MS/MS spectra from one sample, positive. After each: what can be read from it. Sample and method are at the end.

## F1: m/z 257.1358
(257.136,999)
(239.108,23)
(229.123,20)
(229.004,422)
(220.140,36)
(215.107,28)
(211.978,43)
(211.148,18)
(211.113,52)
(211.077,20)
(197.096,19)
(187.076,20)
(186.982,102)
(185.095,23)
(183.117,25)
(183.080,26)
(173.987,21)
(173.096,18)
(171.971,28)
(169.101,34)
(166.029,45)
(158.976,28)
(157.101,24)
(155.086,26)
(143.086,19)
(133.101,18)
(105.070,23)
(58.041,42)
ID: Likely calcium adduct ion: CaC11H25N2S+. It comes off at 4.4 min.

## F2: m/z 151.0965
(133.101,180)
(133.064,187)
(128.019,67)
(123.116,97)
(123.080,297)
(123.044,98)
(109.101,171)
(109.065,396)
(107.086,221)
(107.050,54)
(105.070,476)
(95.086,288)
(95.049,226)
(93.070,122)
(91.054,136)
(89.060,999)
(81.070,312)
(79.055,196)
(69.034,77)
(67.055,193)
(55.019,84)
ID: [M+H]+ of C6H14O4, probably Triethylene glycol, OCCOCCOCCO. It comes off at 4.4 min.

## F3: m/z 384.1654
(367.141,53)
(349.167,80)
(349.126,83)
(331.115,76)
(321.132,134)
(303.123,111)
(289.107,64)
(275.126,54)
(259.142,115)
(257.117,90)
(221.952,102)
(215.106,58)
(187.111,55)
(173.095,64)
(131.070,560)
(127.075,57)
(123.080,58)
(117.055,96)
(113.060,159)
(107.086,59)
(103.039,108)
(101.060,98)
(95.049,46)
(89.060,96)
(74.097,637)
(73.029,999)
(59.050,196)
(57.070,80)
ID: Best ion formula, uncertain: C18H26NO8+. It comes off at 4.4 min.

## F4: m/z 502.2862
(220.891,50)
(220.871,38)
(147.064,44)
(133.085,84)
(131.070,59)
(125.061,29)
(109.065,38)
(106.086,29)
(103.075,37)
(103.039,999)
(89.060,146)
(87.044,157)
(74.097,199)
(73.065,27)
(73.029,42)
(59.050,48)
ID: Best ion formula, uncertain: C21H44NO12+. This spectrum alone may not be enough to confirm it. It comes off at 4.5 min.

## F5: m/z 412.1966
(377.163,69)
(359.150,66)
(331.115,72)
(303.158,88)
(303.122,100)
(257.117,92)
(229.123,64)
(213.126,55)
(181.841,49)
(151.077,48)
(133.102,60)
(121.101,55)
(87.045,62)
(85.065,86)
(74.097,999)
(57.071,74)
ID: By mass alone: 121.101 C9H13+, 85.065 C5H9O+, 74.097 C4H12N+. It comes off at 4.5 min.

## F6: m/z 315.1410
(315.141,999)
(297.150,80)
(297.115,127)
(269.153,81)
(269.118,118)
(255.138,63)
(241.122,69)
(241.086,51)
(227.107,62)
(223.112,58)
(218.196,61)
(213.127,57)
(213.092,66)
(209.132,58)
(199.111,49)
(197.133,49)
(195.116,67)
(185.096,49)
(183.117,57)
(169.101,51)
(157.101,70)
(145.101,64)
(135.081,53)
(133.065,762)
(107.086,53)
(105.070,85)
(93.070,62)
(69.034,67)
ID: By mass alone: 157.101 C12H13+, 105.070 C8H9+, 69.034 C4H5O+. Formula candidates: C19H23O2S+ 0.65. It comes off at 4.5 min.

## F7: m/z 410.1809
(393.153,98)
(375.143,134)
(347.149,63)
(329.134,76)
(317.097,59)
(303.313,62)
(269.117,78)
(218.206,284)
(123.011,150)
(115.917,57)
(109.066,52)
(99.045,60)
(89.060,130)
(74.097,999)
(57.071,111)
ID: Neutral losses: H2O + NH3 to 375.143. Best ion formula, uncertain: C20H28NO8+. It comes off at 4.5 min.

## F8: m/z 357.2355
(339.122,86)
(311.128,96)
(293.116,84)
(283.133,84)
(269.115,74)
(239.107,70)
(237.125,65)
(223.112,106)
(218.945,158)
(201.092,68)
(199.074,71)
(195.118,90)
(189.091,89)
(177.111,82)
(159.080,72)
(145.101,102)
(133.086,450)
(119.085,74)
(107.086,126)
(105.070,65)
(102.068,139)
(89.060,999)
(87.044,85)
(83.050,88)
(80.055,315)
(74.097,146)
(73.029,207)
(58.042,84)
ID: By mass alone: 133.086 C6H13O3+, 89.060 C4H9O2+, 74.097 C4H12N+. It comes off at 4.5 min.

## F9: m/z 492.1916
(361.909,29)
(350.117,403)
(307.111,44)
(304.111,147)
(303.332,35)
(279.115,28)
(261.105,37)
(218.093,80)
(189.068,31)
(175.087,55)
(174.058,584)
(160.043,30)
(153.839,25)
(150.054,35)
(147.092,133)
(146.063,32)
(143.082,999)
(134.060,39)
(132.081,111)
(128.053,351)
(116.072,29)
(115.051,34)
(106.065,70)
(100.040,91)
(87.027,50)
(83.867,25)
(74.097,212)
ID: Tentatively CCN1CCN(C(=O)NC(C(=O)NCC2NC(C(=O)O)C(C)(C)S2)c2ccccc2)C(=O)C1=O (C22H29N5O6S, [M+H]+). Likely class: Carboxylic acids and derivatives. It comes off at 4.6 min.
Chance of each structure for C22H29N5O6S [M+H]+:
  CCN1CCN(C(=O)NC(C(=O)NCC2NC(C(=O)O)C(C)(C)S2)c2ccccc2)C(=O)C1=O (0.67)
  not listed (0.33)

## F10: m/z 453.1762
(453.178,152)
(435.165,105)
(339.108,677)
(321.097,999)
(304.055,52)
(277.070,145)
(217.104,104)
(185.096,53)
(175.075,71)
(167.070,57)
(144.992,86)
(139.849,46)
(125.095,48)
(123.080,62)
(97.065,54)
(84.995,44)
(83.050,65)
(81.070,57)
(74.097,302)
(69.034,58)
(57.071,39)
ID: Neutral losses: H2O to 435.165. By mass alone: 83.050 C5H7O+, 74.097 C4H12N+, 69.034 C4H5O+. It comes off at 4.7 min.

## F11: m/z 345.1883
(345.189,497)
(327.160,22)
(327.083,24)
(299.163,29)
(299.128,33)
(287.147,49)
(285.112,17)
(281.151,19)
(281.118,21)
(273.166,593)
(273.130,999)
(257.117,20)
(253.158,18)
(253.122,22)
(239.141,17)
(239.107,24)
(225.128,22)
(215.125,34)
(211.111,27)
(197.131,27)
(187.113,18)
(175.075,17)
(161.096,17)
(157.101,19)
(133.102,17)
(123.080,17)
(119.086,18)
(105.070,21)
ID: C15H30NaO7+; most likely C15H30O7 as [M+Na]+. No structure assigned. It comes off at 4.7 min.

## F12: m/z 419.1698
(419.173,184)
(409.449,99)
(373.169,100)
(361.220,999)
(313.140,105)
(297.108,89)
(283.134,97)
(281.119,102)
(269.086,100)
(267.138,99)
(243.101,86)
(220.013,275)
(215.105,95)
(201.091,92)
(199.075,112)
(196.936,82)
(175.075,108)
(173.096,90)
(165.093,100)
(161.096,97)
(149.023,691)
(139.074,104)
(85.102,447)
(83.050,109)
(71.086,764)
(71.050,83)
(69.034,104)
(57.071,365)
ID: C22H27O8+; most likely C22H26O8 as [M+H]+. No structure assigned. It comes off at 4.7 min.

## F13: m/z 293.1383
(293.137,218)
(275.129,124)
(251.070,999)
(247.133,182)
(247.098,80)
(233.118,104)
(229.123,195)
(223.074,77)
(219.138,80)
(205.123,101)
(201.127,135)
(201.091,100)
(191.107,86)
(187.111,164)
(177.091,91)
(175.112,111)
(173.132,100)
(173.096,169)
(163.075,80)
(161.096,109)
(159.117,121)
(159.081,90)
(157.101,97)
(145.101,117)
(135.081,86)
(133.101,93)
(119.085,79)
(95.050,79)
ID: Neutral losses: H2O to 275.129, CH2O2 to 247.133, CH2O2 + H2O to 229.123, C5H8O4 to 161.096. C16H21O5+; most likely C16H20O5 as [M+H]+. No structure assigned. It comes off at 4.9 min.

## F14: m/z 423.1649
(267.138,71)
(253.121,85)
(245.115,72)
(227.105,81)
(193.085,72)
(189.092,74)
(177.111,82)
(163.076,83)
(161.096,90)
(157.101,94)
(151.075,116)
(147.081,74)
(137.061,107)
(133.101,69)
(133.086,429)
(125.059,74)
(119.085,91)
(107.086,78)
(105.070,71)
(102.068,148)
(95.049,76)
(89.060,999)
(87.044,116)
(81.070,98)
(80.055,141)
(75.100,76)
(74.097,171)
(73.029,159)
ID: Best ion formula, uncertain: C21H27O9+. It comes off at 4.9 min.

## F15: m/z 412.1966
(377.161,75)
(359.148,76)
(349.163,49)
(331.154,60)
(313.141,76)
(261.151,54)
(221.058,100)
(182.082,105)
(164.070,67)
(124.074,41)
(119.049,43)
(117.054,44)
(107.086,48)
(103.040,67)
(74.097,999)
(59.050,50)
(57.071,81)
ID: Best ion formula, uncertain: C20H30NO8+. It comes off at 4.9 min.

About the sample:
Source given for the study: environmental samples
MS platform: Q Exactive HF
Preparation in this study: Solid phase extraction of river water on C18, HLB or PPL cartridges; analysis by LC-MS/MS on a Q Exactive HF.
Material: river water dissolved organic matter
Extract: HLB solid phase extraction
Title: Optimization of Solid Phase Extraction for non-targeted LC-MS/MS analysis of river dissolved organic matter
